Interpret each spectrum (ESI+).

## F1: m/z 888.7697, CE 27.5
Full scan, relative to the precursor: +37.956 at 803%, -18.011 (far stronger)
577.5205 100 C37H69O4+
91.9504 28
95.0858 26 C7H11+
83.0857 17 C6H11+
264.2701 13 C18H34N+
81.0702 13 C6H9+
109.1014 13 C8H13+
575.5055 13 C37H67O4+
71.0856 11 C5H11+
121.1018 10 C9H13+
Tentative composition C55H102NO7+. Retention time: 19.9 min.

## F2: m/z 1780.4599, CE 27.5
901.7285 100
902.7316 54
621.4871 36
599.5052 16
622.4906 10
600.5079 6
Ion formula C114H196NaO12+; adduct and structure open. Another ion of the same compound would help confirm this. Some main peaks are unassigned, so the spectrum may be mixed. Retention time: 19.9 min.

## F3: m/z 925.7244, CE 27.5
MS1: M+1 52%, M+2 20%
925.7286 100 C59H98NaO6+ precursor
645.4852 13
621.4861 12
643.4738 10
95.0858 10 C7H11+
671.5067 9
81.0701 9 C6H9+
647.5059 7
599.5070 7
595.4743 7
Tentative composition C59H98NaO6+. Retention time: 19.9 min.

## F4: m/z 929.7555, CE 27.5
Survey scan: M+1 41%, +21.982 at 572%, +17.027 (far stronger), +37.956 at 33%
95.0858 100 C7H11+
81.0702 94 C6H9+
313.2533 70
67.0545 63 C5H7+
337.2743 63
109.1015 52 C8H13+
295.2424 51
121.1018 44 C9H13+
133.1015 41 C10H13+
599.5026 39
Tentative composition C59H102NaO6+. Retention time: 19.9 min.

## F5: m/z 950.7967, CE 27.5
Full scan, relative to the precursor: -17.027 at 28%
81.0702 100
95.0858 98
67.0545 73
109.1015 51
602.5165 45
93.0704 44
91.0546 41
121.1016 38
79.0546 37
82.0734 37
Low-mass fragments fit 121.1016 C9H13+, 109.1015 C8H13+, 95.0858 C7H11+, 93.0704 C7H9+, 91.0546 C7H7+, 81.0702 C6H9+, 79.0546 C6H7+, 67.0545 C5H7+. Commonly read as 91.0546 (benzyl or tropylium), though other structures fit. Retention time: 19.9 min.

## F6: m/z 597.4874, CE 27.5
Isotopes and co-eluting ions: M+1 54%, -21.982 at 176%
81.0702 100 C6H9+
95.0860 77 C7H11+
67.0546 74 C5H7+
93.0701 62 C7H9+
109.1015 51 C8H13+
121.1015 42 C9H13+
107.0863 39 C8H11+
597.4899 37 C39H65O4+ precursor
135.1178 36 C10H15+
79.0548 32 C6H7+
Tentative composition C39H65O4+. Retention time: 19.9 min.

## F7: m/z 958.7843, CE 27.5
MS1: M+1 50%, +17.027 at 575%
81.0700 100 C6H9+
95.0861 91 C7H11+
91.0547 76 C7H7+
67.0548 68 C5H7+
105.0705 68 C8H9+
91.9488 67
119.0864 65 C9H11+
121.1018 62 C9H13+
325.2756 61 C20H37O3+
133.1022 60 C10H13+
Tentative composition C62H104NO6+. Estimated probability 0.77. Retention time: 19.9 min.

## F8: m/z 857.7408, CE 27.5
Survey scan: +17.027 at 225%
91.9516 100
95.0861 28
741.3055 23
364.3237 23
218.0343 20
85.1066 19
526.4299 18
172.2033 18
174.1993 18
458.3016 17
Tentative composition C54H98NO6+. What was isolated is the M+1 isotope of that ion. Retention time: 19.9 min.

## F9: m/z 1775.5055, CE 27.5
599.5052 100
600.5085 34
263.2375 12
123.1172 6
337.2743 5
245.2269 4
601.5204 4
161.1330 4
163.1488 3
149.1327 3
Ion formula C114H200NO12+; adduct and structure open. Another ion of the same compound would help confirm this. Some main peaks are unassigned, so the spectrum may be mixed. Retention time: 19.9 min.

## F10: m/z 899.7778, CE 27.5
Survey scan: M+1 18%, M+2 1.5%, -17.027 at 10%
601.5115 100 C38H67NO4+•
81.0702 94 C6H9+
602.5143 84 C38H68NO4+
95.0859 81 C7H11+
67.0546 53 C5H7+
600.5095 53
109.1014 39 C8H13+
82.0736 29
96.0893 28
123.1173 28 C9H15+
Tentative composition C56H103N2O6+. Another ion of the same compound would help confirm this. Estimated probability 0.74. Retention time: 19.9 min.

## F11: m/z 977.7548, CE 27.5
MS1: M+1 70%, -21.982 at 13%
977.7592 100 C63H102NaO6+ precursor
673.5194 22
645.4888 21
697.5176 14
81.0702 9 C6H9+
651.5357 8
95.0860 8 C7H11+
91.9485 7
119.0859 5 C9H11+
623.5082 5 C41H67O4+
Tentative composition C63H102NaO6+. Retention time: 19.9 min.

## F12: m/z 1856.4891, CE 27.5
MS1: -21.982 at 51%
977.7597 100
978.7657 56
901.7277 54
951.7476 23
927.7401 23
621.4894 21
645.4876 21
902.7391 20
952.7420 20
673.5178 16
Tentative composition C120H200NaO12+. Another ion of the same compound would help confirm this. Some main peaks are unassigned, so the spectrum may be mixed. Retention time: 19.9 min.

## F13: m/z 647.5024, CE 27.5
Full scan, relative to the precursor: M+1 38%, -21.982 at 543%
81.0701 100 C6H9+
67.0546 92 C5H7+
95.0859 91 C7H11+
91.0545 88 C7H7+
93.0702 79 C7H9+
119.0860 76 C9H11+
105.0702 66 C8H9+
133.1018 63 C10H13+
79.0545 51 C6H7+
107.0861 47 C8H11+
C43H67O4+; most likely C43H68O5 as [M+H-H2O]+. No structure assigned. Estimated probability 0.87. Retention time: 20.0 min.

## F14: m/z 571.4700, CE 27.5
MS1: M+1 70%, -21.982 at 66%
81.0702 100 C6H9+
91.9532 81
95.0858 66 C7H11+
67.0545 54 C5H7+
123.1172 36 C9H15+
121.1014 34 C9H13+
109.1017 32 C8H13+
571.4699 32 C37H63O4+ precursor
135.1176 32 C10H15+
93.0703 30 C7H9+
C37H63O4+; most likely C37H64O5 as [M+H-H2O]+. No structure assigned. Estimated probability 0.83. Retention time: 20.0 min.

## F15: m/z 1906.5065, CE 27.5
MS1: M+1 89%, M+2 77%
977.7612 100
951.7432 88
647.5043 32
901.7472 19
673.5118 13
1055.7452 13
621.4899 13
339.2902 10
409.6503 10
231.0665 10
Ion formula C126H201O12+; adduct and structure open. Another ion of the same compound would help confirm this. Some main peaks are unassigned, so the spectrum may be mixed. Retention time: 20.0 min.

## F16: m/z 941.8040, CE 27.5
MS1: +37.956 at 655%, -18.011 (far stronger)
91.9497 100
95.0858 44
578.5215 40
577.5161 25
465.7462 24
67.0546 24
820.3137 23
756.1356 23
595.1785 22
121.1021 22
Low-mass fragments fit 121.1021 C9H13+, 95.0858 C7H11+, 67.0546 C5H7+. Retention time: 20.0 min.

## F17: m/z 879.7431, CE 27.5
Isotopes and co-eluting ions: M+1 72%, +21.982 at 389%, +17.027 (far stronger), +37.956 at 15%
95.0858 100 C7H11+
81.0701 89 C6H9+
599.5043 78 C39H67O4+
67.0546 57 C5H7+
109.1016 48 C8H13+
121.1016 47 C9H13+
83.0858 42 C6H11+
879.7482 37 C57H99O6+ precursor
135.1170 36 C10H15+
337.2749 35 C21H37O3+
Tentative composition C57H99O6+. Retention time: 20.0 min.

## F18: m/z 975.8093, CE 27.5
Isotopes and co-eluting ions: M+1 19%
81.0701 100 C6H9+
95.0859 81 C7H11+
91.0545 58 C7H7+
93.0702 48 C7H9+
119.0859 47 C9H11+
133.1016 44 C10H13+
121.1014 41 C9H13+
105.0703 40 C8H9+
79.0544 39 C6H7+
109.1014 37 C8H13+
Tentative composition C62H107N2O6+. Another ion of the same compound would help confirm this. Estimated probability 0.76. Retention time: 20.0 min.

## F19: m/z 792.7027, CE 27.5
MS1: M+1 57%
91.9545 100
495.4380 87
91.9480 82
95.0861 72 C7H11+
519.4407 71 C33H59O4+
575.5032 51 C37H67O4+
71.0858 49 C5H11+
83.0858 46 C6H11+
109.1019 42 C8H13+
57.0704 39 C4H9+
Tentative composition C49H94NO6+. Estimated probability 0.56. Retention time: 20.0 min.

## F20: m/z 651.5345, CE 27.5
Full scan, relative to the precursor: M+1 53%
81.0701 100 C6H9+
91.9527 80
67.0546 78 C5H7+
95.0858 73 C7H11+
119.0863 51 C9H11+
93.0699 50 C7H9+
651.5378 47 C43H71O4+ precursor
109.1016 44 C8H13+
91.0547 42 C7H7+
105.0702 42 C8H9+
Tentative composition C43H71O4+. Retention time: 20.0 min.

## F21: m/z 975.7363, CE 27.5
81.0701 100 C6H9+
95.0859 89 C7H11+
91.0546 59 C7H7+
93.0703 53 C7H9+
119.0861 49 C9H11+
133.1015 45 C10H13+
105.0703 41 C8H9+
975.7412 38 C63H100NaO6+ precursor
109.1017 37 C8H13+
79.0544 36 C6H7+
Tentative composition C63H100NaO6+. The spectrum may be mixed. Retention time: 20.0 min.

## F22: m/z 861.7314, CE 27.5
91.9519 100
95.0859 71 C7H11+
81.0702 66 C6H9+
67.0546 44 C5H7+
563.4940 42
69.0701 36 C5H9+
109.1016 29 C8H13+
223.1328 26 C13H19O3+
318.1382 25
75.9517 22
Tentative composition C57H97O5+. Another ion of the same compound would help confirm this. Estimated probability 0.64. The spectrum may be mixed. Retention time: 20.0 min.

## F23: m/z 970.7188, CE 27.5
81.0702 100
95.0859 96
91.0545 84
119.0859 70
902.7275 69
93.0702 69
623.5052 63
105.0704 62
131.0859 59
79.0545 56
Low-mass fragments fit 131.0859 C10H11+, 119.0859 C9H11+, 105.0704 C8H9+, 95.0859 C7H11+, 93.0702 C7H9+, 91.0545 C7H7+, 81.0702 C6H9+, 79.0545 C6H7+. Commonly read as 91.0545 (benzyl or tropylium), though other structures fit. The spectrum may be mixed. Retention time: 20.0 min.

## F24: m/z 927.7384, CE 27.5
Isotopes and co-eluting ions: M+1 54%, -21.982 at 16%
648.5056 100
622.4895 47
626.5208 44
647.5039 42
81.0701 36 C6H9+
600.5059 29
67.0545 27 C5H7+
95.0857 27 C7H11+
621.4901 26
674.5248 18
Tentative composition C59H100NaO6+. Likely class: Glycerolipids. This scan alone may not settle the call. Estimated probability 0.90. Retention time: 20.0 min.

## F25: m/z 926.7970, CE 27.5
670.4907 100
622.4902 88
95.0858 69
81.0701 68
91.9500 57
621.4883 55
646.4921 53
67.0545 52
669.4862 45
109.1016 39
Low-mass fragments fit 109.1016 C8H13+, 95.0858 C7H11+, 81.0701 C6H9+, 67.0545 C5H7+. The spectrum may be mixed. Retention time: 20.1 min.

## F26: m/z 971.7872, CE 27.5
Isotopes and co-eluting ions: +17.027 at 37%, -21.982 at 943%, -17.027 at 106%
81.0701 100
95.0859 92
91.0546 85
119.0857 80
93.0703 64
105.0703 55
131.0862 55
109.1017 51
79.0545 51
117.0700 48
Ion formula C63H104NO6+; adduct and structure open. Likely class: Glycerolipids. What was isolated is the M+1 isotope of that ion. Estimated probability 0.97. Retention time: 20.1 min.

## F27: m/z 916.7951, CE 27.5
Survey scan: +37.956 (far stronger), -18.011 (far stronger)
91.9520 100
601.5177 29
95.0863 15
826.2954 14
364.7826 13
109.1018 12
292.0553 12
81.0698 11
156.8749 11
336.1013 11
Tentative composition C57H106NO7+. This spectrum alone may not be enough to confirm it. Some main peaks are unassigned, so the spectrum may be mixed. Retention time: 20.1 min.

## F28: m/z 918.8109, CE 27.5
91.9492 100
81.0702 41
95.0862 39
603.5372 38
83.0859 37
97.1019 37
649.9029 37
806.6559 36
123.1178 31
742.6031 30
Tentative composition C57H108NO7+. This scan alone may not settle the call. Some main peaks are unassigned, so the spectrum may be mixed. The spectrum may be mixed. Retention time: 20.1 min.

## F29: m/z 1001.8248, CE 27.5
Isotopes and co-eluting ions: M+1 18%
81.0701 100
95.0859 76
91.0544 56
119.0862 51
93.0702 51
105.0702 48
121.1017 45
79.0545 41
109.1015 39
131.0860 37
Low-mass fragments fit 131.0860 C10H11+, 121.1017 C9H13+, 119.0862 C9H11+, 109.1015 C8H13+, 105.0702 C8H9+, 95.0859 C7H11+, 93.0702 C7H9+, 91.0544 C7H7+, 81.0701 C6H9+, 79.0545 C6H7+. Commonly read as 91.0544 (benzyl or tropylium), though other structures fit. Retention time: 20.1 min.

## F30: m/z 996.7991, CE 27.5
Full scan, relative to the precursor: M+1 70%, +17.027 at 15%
928.7485 100 C60H98NO6+ (loss of C5H8)
91.9497 33
81.0702 20 C6H9+
93.0706 16 C7H9+
91.0548 16 C7H7+
119.0863 16 C9H11+
95.0861 16 C7H11+
649.5201 13 C43H69O4+
121.1020 13 C9H13+
131.0863 11 C10H11+
Tentative composition C65H106NO6+. Estimated probability 0.88. Retention time: 20.1 min.

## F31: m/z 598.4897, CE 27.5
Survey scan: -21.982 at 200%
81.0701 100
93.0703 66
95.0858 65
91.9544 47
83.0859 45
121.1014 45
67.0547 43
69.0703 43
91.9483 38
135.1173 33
Tentative composition C39H65O4+. What was isolated is the M+1 isotope of that ion. Estimated probability 0.59. Retention time: 20.1 min.

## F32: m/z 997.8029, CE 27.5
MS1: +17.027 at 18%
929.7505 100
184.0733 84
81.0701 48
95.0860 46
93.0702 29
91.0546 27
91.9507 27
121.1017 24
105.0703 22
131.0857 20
Low-mass fragments fit 131.0857 C10H11+, 121.1017 C9H13+, 105.0703 C8H9+, 95.0860 C7H11+, 93.0702 C7H9+, 91.0546 C7H7+, 81.0701 C6H9+. Commonly read as 91.0546 (benzyl or tropylium), though other structures fit. Retention time: 20.1 min.

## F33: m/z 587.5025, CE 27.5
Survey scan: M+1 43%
95.0861 100 C7H11+
81.0701 100 C6H9+
91.9541 96
67.0545 69 C5H7+
83.0859 57 C6H11+
69.0702 54 C5H9+
587.5058 52 C38H67O4+ precursor
91.9475 47
97.1016 44 C7H13+
109.1018 42 C8H13+
Tentative composition C38H67O4+. Retention time: 20.1 min.

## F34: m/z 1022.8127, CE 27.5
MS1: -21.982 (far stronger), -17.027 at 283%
81.0705 100 C6H9+
264.2700 90 C18H34N+
95.0863 88 C7H11+
91.9511 83
91.0548 81 C7H7+
954.7529 80 C62H100NO6+ (loss of C5H8)
119.0865 65 C9H11+
107.0860 62 C8H11+
131.0863 61 C10H11+
105.0705 59 C8H9+
Tentative composition C67H108NO6+. This scan alone may not settle the call. Estimated probability 0.70. Retention time: 20.1 min.

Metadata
Sample origin: Mus musculus
Instrument: Thermo Q Exactive Orbitrap
Study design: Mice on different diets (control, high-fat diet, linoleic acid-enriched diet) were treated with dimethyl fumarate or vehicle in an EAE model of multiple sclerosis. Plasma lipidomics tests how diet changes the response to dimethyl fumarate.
Medium: high-fat diet
Treatment: vehicle
Material: blood plasma
Sample metadata: chromatography: Reversed phase; Thermo Acclaim C30 (150 x 2.1mm,3um); diet: HFD
Data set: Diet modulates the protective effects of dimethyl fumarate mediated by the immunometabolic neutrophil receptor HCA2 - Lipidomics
